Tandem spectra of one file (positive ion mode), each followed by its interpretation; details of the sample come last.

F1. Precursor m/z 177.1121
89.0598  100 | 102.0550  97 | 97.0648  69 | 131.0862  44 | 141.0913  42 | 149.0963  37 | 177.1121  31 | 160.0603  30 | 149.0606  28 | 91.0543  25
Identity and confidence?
The ion is C8H17O4+. Observed at 36 s.

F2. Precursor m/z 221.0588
221.0589  100 <C10H10ClN4+ (precursor)> | 186.0900  53 <C10H10N4+•> | 185.0821  21 <C10H9N4+ loss of HCl> | 175.0872  6 | 108.0682  5 <C6H8N2+•> | 107.0604  3 <C6H7N2+> | 158.0596  3 | 204.0309  3 | 130.0651  2 | 169.0633  2
Annotation?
The ion is C10H10ClN4+. A better scan would help confirm this. Estimated probability 0.98. Observed at 35 s.

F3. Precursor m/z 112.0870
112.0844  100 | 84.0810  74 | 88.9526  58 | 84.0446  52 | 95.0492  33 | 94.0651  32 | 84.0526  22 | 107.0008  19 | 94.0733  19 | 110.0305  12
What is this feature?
Likely formula C5H9N3 ([M+H]+, ion C5H10N3+). Observed at 32 s.

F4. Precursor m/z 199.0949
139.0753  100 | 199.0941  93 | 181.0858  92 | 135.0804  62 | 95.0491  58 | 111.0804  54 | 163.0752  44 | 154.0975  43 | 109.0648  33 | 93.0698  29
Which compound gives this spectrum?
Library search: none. No formula scored well. By mass alone: 154.0975 C7H12N3O+, 135.0804 C9H11O+, 111.0804 C7H11O+, 109.0648 C7H9O+, 95.0491 C6H7O+, 93.0698 C7H9+. Observed at 39 s.

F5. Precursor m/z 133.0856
89.0598  100 <C4H9O2+ loss of C2H4O> | 105.0699  38 | 82.9283  8 | 133.0858  8 <C6H13O3+ (precursor)> | 123.9548  7 | 91.0542  6 | 79.0544  3 | 105.0337  2 | 100.9386  2 | 116.0708  2
Identity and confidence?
The ion is C6H13O3+. Estimated probability 0.99. Observed at 34 s.
Candidates, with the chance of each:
- Triethylene glycol, OCCOCCOCCO as [M+H-H2O]+, p=30%
- Paraldehyde, CC1OC(C)OC(C)O1 as [M+H]+, p=11%
- 9-Crown-3, C1COCCOCCO1 as [M+H]+, p=7%
- other, p=52%

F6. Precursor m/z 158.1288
112.0870  100 <C5H10N3+ loss of C2H6O> | 84.0809  27 <C5H10N+ loss of C2H6N2O> | 128.0706  21 | 140.0700  12 | 125.0025  11 | 106.9919  10 | 98.0604  10 <C5H8NO+ loss of C2H8N2> | 158.1290  9 <C7H16N3O+ (precursor)> | 98.0676  7 | 97.0075  5
Best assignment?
Best ion formula, uncertain: C7H16N3O+. Estimated probability 0.81. Observed at 30 s.

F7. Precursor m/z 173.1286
114.0914  100 <C6H12NO+ loss of C2H5NO> | 147.0327  11 | 173.1279  9 <C8H17N2O2+ (precursor)> | 99.0441  8 <C5H7O2+ loss of C3H10N2> | 129.0222  7 | 99.0805  6 <C6H11O+ loss of C2H6N2O> | 155.0017  5 | 128.1070  4 | 127.0751  4 | 100.0755  4
What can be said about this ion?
Likely formula C8H16N2O2 ([M+H]+, ion C8H17N2O2+). Estimated probability 0.90. Observed at 31 s.

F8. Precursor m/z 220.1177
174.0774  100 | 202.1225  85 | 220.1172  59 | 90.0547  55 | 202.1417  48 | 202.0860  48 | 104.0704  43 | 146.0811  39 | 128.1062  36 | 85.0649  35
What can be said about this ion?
Likely formula C9H17NO5 ([M+H]+, ion C9H18NO5+). Observed at 38 s.

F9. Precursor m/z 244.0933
113.0345  100 <C4H5N2O2+> | 244.0933  100 <C9H14N3O5+ (precursor)> | 114.0913  58 <C6H12NO+> | 182.0560  48 <C7H8N3O3+ loss of C2H6O2> | 200.0664  46 <C7H10N3O4+ loss of C2H4O> | 227.1754  34 | 131.1178  18 | 156.0404  8 <C5H6N3O3+ loss of C4H8O2> | 96.0808  6 <C6H10N+> | 226.1631  3
What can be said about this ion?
Best ion formula, uncertain: C9H14N3O5+. Estimated probability 0.77. Observed at 29 s.

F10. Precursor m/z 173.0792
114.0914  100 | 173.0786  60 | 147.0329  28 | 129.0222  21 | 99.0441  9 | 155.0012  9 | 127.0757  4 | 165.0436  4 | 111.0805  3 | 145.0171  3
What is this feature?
Best ion formula, uncertain: C6H14NaO4+. Another ion of the same compound would help confirm this. Much of the strong signal is not assigned to this ion. Observed at 29 s.

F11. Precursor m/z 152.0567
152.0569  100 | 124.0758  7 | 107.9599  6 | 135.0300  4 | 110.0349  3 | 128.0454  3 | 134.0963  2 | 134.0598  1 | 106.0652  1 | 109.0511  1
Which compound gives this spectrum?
The ion is C5H6N5O+. Observed at 30 s.

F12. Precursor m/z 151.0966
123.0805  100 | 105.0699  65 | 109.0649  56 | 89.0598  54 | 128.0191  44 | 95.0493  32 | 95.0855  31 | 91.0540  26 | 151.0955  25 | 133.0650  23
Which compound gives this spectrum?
Best ion formula, uncertain: C6H15O4+. Observed at 28 s.

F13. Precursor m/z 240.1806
114.0914  100 | 150.0548  33 | 99.0442  18 <C5H7O2+> | 195.1230  17 <C8H19O5+ loss of C2H7N> | 222.1121  13 | 96.0809  11 | 112.0756  10 | 127.0386  9 | 89.0597  7 <C4H9O2+> | 204.1028  7
What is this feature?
The ion is C10H26NO5+. Likely class: Organooxygen compounds. A better scan would help confirm this. Estimated probability 0.97. Observed at 36 s.

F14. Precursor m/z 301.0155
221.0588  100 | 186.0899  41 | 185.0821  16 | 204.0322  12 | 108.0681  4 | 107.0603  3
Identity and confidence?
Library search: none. Candidate ion formulas, none certain: C10H10ClN4O3S+, score 0.36. Mass differences fit SO3 to 221.0588. Observed at 38 s.

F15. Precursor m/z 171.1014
101.0346  100 | 111.0441  39 <C6H7O2+ loss of C3H8O> | 111.0804  30 <C7H11O+ loss of C2H4O2> | 125.0959  25 | 97.1011  25 <C7H13+ loss of C2H2O3> | 139.0389  21 | 153.0913  21 <C9H13O2+ loss of H2O> | 153.0660  16 | 125.0597  15 <C7H9O2+ loss of C2H6O> | 97.0647  14 <C6H9O+ loss of C3H6O2>
What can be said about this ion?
Likely formula C9H14O3 ([M+H]+, ion C9H15O3+). Estimated probability 0.87. Observed at 40 s.
Candidates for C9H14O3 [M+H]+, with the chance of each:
- 4-hydroxybut-2-enyl 2-methylbut-2-enoate, CC=C(C)C(=O)OCC=CCO, p=16%
- 4-hydroxybut-2-enyl 3-methylbut-2-enoate, CC(C)=CC(=O)OCC=CCO, p=6%
- other, p=78%

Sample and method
Species named by the depositors: Homo sapiens
Mass spectrometer: Q Exactive
Material: surface swab
Setting: house
Extract: ethanol
Project: Homechem LCMS data
